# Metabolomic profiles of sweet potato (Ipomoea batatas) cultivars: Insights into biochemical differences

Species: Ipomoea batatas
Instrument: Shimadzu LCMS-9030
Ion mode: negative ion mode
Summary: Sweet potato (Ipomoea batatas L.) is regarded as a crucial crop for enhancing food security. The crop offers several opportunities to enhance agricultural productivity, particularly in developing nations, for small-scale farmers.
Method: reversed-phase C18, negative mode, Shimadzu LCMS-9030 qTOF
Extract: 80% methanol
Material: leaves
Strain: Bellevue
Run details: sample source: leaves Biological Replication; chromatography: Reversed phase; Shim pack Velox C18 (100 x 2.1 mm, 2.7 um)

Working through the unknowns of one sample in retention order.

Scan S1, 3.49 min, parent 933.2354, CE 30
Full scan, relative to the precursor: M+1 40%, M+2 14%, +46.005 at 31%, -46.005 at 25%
> 60 %: 771.180 [C36H35O19- (C6H10O5 lost)] | 25–60 %: 933.232 [C42H45O24- precursor] | 5–25 %: 305.071 [C8H17O12-]; 609.145 [C27H29O16-] | ≤ 5 %: 339.057 [C11H15O12-]; 543.272
Best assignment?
Ion formula probably C42H45O24-.

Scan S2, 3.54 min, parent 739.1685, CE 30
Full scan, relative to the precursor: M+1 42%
> 60 %: 289.072 [C15H13O6-] | 25–60 %: 177.020; 191.054; 339.051 [C18H11O7-]; 353.089 [C16H17O9-]; 451.104 [C24H19O9-]; 587.118 [C31H23O12- (C8H8O3 lost)]; 739.166 [C39H31O15- precursor] | 5–25 %: 161.027; 287.056 [C15H11O6-]; 449.086 [C24H17O9-]; 569.109 [C31H21O11- (C8H10O4 lost)]
Which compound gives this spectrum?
C39H31O15-; most likely C39H32O15 as [M-H]-. No structure assigned.
Possible structures for C39H32O15 [M-H]- (probability): cinchonain IIa, O=C1CC(c2ccc(O)c(O)c2)c2c(cc(O)c3c2OC(c2ccc(O)c(O)c2)C(O)C3c2c(O)cc(O)c3c2OC(c2ccc(O)c(O)c2)C(O)C3)O1, p=46%; O=C(C=Cc1ccc(O)c(O)c1)OC1Cc2c(O)cc(O)c(C3c4c(O)cc(O)cc4OC(c4ccc(O)c(O)c4)C3O)c2OC1c1ccc(O)c(O)c1 (in silico), p=3%; not listed, p=51%

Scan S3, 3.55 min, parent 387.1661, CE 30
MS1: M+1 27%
> 60 %: 163.113 [C11H15O-] | 5–25 %: 101.024 [C4H5O3-]; 248.795; 346.866; 387.172
What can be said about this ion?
Likely 12:4+3O fatty acyl hexoside, O=C(O)CC1CCC(=O)C1CC=CCCOC1OC(CO)C(O)C(O)C1O or a close isomer (C18H28O9, [M-H]-). Class: Fatty Acyls.
Possible structures for C18H28O9 [M-H]- (probability): 12:4+3O fatty acyl hexoside, O=C(O)CC1CCC(=O)C1CC=CCCOC1OC(CO)C(O)C(O)C1O, p=43%; CC(C=CCC1C(=O)CCC1CC(=O)O)OC1(O)C(CO)OCC(O)C1O, p=4%; O=C(O)CC1CCC(=O)C1CC=CCCOC1(O)C(CO)OCC(O)C1O, p=3%; not listed, p=50%

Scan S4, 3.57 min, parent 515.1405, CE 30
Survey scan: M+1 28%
> 60 %: 191.056 [C7H11O6-]; 323.077 [C15H15O8- (C7H12O6 lost)] | 25–60 %: 161.024 [C9H5O3-] | 5–25 %: 179.034 [C9H7O4-]
What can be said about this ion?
Ion formula probably C22H27O14-.

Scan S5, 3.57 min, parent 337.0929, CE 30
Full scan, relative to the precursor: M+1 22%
> 60 %: 191.056 [C7H11O6- (C9H6O2 lost)] | 5–25 %: 111.043; 119.050 [C8H7O-]; 163.039 [C9H7O3- (C7H10O5 lost)]; 173.046 [C7H9O5- (C9H8O3 lost)]
Identity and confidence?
Tentatively O=C(C=Cc1ccc(O)cc1)OC1CC(O)(C(=O)O)CC(O)C1O (C16H18O8, [M-H]-). Class: Organooxygen compounds.
Possible structures for C16H18O8 [M-H]- (probability): O=C(C=Cc1ccc(O)cc1)OC1CC(O)(C(=O)O)CC(O)C1O, p=58%; O=C(C=Cc1ccc(O)cc1)OC1(C(=O)O)CC(O)C(O)C(O)C1, p=8%; 4-P-Coumaroylquinic acid, O=C(C=Cc1ccc(O)cc1)OC1C(O)CC(O)(C(=O)O)CC1O, p=3%; not listed, p=31%

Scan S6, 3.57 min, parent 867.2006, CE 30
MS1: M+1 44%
> 60 %: 867.200 [C41H39O21- precursor] | 25–60 %: 339.050 [C18H11O7-]; 513.109 [C18H25O17-]; 675.138 [C27H31O20- (C14H8O lost)] | 5–25 %: 229.013; 353.088 [C16H17O9-]
Annotation?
Ion formula probably C41H39O21-.

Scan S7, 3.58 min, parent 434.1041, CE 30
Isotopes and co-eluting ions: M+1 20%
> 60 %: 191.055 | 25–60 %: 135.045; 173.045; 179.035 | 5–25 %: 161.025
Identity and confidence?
Reads as multiply charged ion. Another ion of the same compound would help confirm this.

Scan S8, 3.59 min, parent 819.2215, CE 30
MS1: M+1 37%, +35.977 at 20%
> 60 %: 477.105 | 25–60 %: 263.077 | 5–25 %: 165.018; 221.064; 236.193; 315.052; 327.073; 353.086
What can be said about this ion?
Ion formula probably C34H43O23-.
